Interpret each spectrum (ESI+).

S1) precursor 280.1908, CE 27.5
280.191 18 precursor
262.181 34 C16H24NO2+
175.112 11 C12H15O+
147.117 51 C11H15+
133.101 15 C10H13+
131.086 9 C10H11+
119.086 17 C9H11+
107.086 60 C8H11+
105.070 49 C8H9+
95.050 14 C6H7O+
93.070 11 C7H9+
91.055 49 C7H7+
88.076 25 C4H10NO+
81.071 24 C6H9+
79.055 100 C6H7+
70.066 46 C4H8N+
67.055 18 C5H7+
58.066 13 C3H8N+
Result: Tentatively CC=CC=CC=CCCC=CC(=O)NCC(C)(O)CO or a related isomer (C16H25NO3, [M+H]+).
Structure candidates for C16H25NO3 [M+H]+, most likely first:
- CC=CC=CC=CCCC=CC(=O)NCC(C)(O)CO, p=0.41
- N-(2-hydroxy-2-methylpropyl)-10-oxododeca-2,6,8-trienamide, CCC(=O)C=CC=CCCC=CC(=O)NCC(C)(C)O, p=0.04
- none of these, p=0.55

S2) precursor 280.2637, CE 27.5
280.264 100 precursor
262.181 4
224.201 3 C14H26NO+
151.148 2 C11H19+
111.117 4 C8H15+
109.102 9 C8H13+
105.070 3 C8H9+
98.061 9 C5H8NO+
97.102 10 C7H13+
95.086 20 C7H11+
95.050 2 C6H7O+
83.086 10 C6H11+
81.071 18 C6H9+
74.097 4 C4H12N+
69.071 18 C5H9+
67.055 13 C5H7+
57.071 32 C4H9+
55.055 15 C4H7+
Result: A weak lead: FA 14:2 amide of isobutylamine, C18H33NO, [M+H]+.

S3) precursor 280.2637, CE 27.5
280.264 100 precursor
262.180 26
150.027 12
149.023 13
121.102 10 C9H13+
109.102 16 C8H13+
105.070 20 C8H9+
97.102 9 C7H13+
95.086 39 C7H11+
95.050 11 C6H7O+
93.071 15 C7H9+
91.055 10 C7H7+
83.086 21 C6H11+
81.071 50 C6H9+
79.055 16 C6H7+
69.071 34 C5H9+
67.055 34 C5H7+
55.055 31 C4H7+
Result: A weak lead: SPB 18:2;O2, C18H35NO2, [M+H-H2O]+.

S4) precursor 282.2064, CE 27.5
282.205 40 precursor
264.196 100 C16H26NO2+
246.186 26 C16H24NO+
177.128 15 C12H17O+
149.133 45 C11H17+
121.101 19 C9H13+
107.086 80 C8H11+
95.086 30 C7H11+
93.071 78 C7H9+
91.055 24 C7H7+
88.076 46 C4H10NO+
81.071 93 C6H9+
79.055 74 C6H7+
70.066 77 C4H8N+
69.071 16 C5H9+
67.055 66 C5H7+
58.066 25 C3H8N+
55.055 14 C4H7+
Result: C16H28NO3+; most likely C16H27NO3 as [M+H]+. No structure assigned.

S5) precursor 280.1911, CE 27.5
280.191 7 precursor
262.180 56 C16H24NO2+
191.107 31 C12H15O2+
173.096 15
149.024 8 C8H5O3+
145.101 11 C11H13+
145.065 12 C10H9O+
119.050 9 C8H7O+
117.070 12 C9H9+
107.050 14 C7H7O+
105.070 14 C8H9+
97.065 100 C6H9O+
95.050 10 C6H7O+
91.055 23 C7H7+
79.055 21 C6H7+
72.082 27 C4H10N+
69.071 14 C5H9+
57.034 60 C3H5O+
Result: C16H26NO3+; most likely C16H25NO3 as [M+H]+. No structure assigned.
Structure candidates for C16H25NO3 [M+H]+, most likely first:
- N-(2-hydroxy-2-methylpropyl)-10-oxododeca-2,6,8-trienamide, CCC(=O)C=CC=CCCC=CC(=O)NCC(C)(C)O, p=0.48
- none of these, p=0.52

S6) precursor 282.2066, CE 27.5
282.203 11
264.196 100 C16H26NO2+
246.186 29 C16H24NO+
175.112 20
147.117 59 C11H15+
133.101 33 C10H13+
131.086 17 C10H11+
119.086 25 C9H11+
107.086 46 C8H11+
105.070 60 C8H9+
93.071 25 C7H9+
91.055 46 C7H7+
81.071 42 C6H9+
81.034 10 C5H5O+
79.055 55 C6H7+
72.082 69 C4H10N+
67.055 38 C5H7+
55.055 15 C4H7+
Result: C16H28NO3+; most likely C16H27NO3 as [M+H]+. No structure assigned.

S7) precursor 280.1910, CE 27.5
262.180 100 C16H24NO2+
244.170 29 C16H22NO+
173.096 34
149.096 18 C10H13O+
147.117 27 C11H15+
145.101 43 C11H13+
131.086 44 C10H11+
117.070 23 C9H9+
109.065 18 C7H9O+
105.070 72 C8H9+
95.050 17 C6H7O+
93.071 29 C7H9+
91.055 41 C7H7+
81.071 20 C6H9+
79.055 40 C6H7+
72.082 47 C4H10N+
67.055 24 C5H7+
55.055 17 C4H7+
Result: C16H26NO3+; most likely C16H25NO3 as [M+H]+. No structure assigned.
Structure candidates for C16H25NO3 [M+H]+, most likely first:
- N-(2-hydroxy-2-methylpropyl)-10-oxododeca-2,6,8-trienamide, CCC(=O)C=CC=CCCC=CC(=O)NCC(C)(C)O, p=0.11
- none of these, p=0.89

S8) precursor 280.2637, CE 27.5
280.264 100 precursor
262.180 17
150.027 11
149.023 9
109.102 12 C8H13+
107.086 10 C8H11+
105.071 17 C8H9+
97.102 14 C7H13+
95.086 34 C7H11+
93.071 13 C7H9+
91.055 13 C7H7+
83.086 28 C6H11+
81.071 40 C6H9+
79.055 17 C6H7+
69.071 44 C5H9+
67.055 27 C5H7+
57.071 9 C4H9+
55.055 35 C4H7+
Result: A weak lead: SPB 18:2;O2, C18H35NO2, [M+H-H2O]+.

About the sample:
Organism listed for the study: Zanthoxylum armatum
Mass spectrometer: Q Exactive
Data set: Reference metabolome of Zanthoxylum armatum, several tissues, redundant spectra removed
